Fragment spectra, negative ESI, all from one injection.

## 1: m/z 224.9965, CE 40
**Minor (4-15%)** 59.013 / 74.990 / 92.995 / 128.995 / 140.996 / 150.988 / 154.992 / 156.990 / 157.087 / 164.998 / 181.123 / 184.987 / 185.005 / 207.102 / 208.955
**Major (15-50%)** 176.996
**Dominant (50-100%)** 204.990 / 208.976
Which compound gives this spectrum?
Mass differences fit HF to 204.990. The spectrum may be mixed. Retention time: 342 s.

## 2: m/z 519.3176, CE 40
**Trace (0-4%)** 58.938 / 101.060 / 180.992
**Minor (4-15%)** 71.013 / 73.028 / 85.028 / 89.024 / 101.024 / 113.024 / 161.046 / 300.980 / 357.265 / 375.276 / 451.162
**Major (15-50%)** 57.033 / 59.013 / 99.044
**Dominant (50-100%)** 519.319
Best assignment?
No confident match or formula. Retention time: 344 s.

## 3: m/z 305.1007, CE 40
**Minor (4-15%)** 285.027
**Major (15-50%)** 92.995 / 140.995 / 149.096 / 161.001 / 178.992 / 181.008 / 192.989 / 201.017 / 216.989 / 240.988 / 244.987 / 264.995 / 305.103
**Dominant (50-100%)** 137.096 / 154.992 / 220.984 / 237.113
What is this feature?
Ion formula C14H18NaO6-; adduct and structure open. Another ion of the same compound would help confirm this. The spectrum may be mixed. Retention time: 341 s.

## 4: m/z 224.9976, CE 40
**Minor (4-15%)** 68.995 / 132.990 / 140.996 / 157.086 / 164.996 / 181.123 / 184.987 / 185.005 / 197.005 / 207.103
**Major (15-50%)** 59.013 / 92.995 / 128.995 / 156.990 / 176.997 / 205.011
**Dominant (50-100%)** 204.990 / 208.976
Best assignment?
Mass differences fit HF to 204.990. The spectrum may be mixed. Retention time: 341 s.

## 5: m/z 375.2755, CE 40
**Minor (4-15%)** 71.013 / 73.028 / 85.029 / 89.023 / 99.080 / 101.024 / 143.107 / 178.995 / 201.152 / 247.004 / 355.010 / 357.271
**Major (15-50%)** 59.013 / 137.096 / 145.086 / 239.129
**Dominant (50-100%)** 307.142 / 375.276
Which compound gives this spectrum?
No confident match or formula. The spectrum may be mixed. Retention time: 344 s.

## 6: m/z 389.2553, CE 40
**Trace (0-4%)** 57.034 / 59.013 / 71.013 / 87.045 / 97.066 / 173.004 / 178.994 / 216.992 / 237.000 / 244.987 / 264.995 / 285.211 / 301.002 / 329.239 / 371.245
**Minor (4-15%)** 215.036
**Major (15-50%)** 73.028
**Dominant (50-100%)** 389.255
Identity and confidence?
No annotation. Retention time: 346 s.

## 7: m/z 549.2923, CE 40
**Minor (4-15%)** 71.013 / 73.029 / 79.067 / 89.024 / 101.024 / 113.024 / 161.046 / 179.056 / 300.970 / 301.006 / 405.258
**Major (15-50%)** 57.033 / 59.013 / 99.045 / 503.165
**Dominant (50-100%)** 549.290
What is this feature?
No confident match or formula. Retention time: 345 s.

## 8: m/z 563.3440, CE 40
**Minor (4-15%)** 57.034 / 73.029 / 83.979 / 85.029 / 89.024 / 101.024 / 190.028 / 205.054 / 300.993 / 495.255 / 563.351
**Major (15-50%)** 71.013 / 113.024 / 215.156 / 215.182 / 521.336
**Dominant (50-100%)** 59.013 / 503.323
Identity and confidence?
Best ion formula, uncertain: C28H51O11-. Another ion of the same compound would help confirm this. Retention time: 345 s.

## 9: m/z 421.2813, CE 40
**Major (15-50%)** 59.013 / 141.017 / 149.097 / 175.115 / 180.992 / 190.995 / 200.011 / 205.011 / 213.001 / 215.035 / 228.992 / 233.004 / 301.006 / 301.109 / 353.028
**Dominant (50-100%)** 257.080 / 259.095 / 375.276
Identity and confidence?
Best ion formula, uncertain: C21H41O8-. Another ion of the same compound would help confirm this. The spectrum may be mixed. Retention time: 342 s.

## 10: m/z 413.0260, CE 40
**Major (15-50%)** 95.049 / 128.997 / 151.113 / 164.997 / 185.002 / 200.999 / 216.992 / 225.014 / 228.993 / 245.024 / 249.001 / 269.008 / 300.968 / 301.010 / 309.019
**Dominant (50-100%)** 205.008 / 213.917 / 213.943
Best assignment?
Ranked ion formulas (unconfirmed): C10H15N4O10P2- (88% of fragment height). Assuming C10H15N4O10P2-: fragment formulas: 269.008 C6H11N2O6P2-, 249.001 C5H6N4O6P-, 225.014 C8H5N2O6-, 216.992 C6H7N2O3P2-. The spectrum may be mixed. Retention time: 343 s.

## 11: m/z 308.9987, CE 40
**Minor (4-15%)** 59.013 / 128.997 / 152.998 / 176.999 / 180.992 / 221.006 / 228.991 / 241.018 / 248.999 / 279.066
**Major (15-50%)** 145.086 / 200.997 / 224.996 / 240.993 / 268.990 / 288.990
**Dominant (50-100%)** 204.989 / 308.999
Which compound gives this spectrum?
Unknown. The spectrum may be mixed. Retention time: 341 s.

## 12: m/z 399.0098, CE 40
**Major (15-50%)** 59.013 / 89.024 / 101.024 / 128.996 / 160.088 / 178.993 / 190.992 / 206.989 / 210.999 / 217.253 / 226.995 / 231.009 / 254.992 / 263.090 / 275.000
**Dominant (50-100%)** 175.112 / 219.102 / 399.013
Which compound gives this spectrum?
No confident match or formula. The spectrum may be mixed. Retention time: 346 s.

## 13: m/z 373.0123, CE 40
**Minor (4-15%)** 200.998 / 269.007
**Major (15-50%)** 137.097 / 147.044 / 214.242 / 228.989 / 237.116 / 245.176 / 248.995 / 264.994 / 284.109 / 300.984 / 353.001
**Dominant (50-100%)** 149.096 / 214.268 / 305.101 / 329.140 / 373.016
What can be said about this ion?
No annotation. The spectrum may be mixed. Retention time: 345 s.

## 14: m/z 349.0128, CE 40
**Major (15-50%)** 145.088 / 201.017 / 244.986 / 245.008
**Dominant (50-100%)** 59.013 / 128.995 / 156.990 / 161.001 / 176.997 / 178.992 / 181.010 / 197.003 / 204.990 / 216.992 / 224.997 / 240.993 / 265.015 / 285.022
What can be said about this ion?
Not annotated. The spectrum may be mixed. Retention time: 344 s.

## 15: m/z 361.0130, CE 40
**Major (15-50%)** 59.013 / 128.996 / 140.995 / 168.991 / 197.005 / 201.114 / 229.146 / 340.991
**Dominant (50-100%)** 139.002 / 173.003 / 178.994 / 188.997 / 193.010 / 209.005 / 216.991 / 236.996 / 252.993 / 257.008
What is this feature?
Not annotated. The spectrum may be mixed. Retention time: 343 s.

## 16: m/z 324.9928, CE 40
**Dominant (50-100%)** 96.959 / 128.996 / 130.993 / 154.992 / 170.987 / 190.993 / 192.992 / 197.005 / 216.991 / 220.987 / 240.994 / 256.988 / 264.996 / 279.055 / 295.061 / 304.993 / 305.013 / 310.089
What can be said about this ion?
Likely metal adduct ion. (p = 0.51) The spectrum may be mixed. Retention time: 344 s.

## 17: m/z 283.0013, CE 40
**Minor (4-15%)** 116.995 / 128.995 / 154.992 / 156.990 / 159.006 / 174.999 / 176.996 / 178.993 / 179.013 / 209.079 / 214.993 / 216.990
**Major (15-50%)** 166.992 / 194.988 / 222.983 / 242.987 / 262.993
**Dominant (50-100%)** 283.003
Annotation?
Mass differences fit HF to 262.993. Retention time: 342 s.

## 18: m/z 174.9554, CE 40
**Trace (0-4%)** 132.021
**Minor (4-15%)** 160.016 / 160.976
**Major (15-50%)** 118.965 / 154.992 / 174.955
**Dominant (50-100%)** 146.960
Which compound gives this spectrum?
Likely inorganic or metal-containing ion. (p = 0.80). Retention time: 344 s.

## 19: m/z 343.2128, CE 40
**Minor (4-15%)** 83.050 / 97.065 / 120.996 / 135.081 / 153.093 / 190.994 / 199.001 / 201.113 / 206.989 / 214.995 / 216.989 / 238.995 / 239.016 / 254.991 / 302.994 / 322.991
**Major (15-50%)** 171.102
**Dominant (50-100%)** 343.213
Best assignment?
Possibly a dimer of the ion at 171.102. The spectrum may be mixed. Retention time: 344 s.

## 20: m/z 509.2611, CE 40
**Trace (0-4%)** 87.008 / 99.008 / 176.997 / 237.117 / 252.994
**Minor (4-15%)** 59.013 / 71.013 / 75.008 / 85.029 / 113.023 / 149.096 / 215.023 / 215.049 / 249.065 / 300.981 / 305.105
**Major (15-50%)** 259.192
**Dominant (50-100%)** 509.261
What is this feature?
Unassigned. Retention time: 346 s.

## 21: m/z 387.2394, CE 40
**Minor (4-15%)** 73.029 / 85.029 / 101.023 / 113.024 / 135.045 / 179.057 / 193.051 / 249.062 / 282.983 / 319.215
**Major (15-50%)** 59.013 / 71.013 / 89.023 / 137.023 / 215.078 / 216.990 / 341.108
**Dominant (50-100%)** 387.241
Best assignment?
No annotation. The spectrum may be mixed. Retention time: 343 s.

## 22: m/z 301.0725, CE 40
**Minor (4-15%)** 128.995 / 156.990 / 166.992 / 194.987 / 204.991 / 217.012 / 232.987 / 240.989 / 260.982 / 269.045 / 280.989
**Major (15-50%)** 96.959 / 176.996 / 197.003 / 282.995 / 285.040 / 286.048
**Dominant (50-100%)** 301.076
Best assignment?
Unknown. The spectrum may be mixed. Retention time: 346 s.

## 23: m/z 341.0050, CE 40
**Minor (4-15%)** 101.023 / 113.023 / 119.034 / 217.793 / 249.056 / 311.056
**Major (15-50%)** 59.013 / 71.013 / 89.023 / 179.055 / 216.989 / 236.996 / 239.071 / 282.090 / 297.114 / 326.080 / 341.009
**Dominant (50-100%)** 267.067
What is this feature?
Unknown. The spectrum may be mixed. Retention time: 345 s.

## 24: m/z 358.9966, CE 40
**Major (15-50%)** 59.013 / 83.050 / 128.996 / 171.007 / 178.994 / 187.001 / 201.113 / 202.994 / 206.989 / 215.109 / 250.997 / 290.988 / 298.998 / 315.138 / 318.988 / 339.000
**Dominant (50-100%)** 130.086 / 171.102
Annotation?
Unknown. The spectrum may be mixed. Retention time: 345 s.

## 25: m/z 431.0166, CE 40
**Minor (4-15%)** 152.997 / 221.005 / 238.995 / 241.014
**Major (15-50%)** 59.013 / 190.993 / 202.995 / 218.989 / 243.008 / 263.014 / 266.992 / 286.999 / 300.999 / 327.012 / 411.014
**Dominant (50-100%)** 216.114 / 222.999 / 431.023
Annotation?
No confident match or formula. The spectrum may be mixed. Retention time: 343 s.

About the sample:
Organism or sample type: Triticum aestivum
Mass spectrometer: Thermo Q Exactive HF-X Orbitrap
Preparation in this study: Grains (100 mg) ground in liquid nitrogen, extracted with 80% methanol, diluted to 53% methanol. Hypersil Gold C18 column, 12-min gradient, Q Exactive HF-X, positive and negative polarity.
Extract: 80% methanol
Method: negative polarity, C18
Strain: Zhengmai 7698
Material: grain
Run details: chromatography: Reversed phase; Thermo Hypersil GOLD C18 (100 x 2.1mm, 1.9um)
Data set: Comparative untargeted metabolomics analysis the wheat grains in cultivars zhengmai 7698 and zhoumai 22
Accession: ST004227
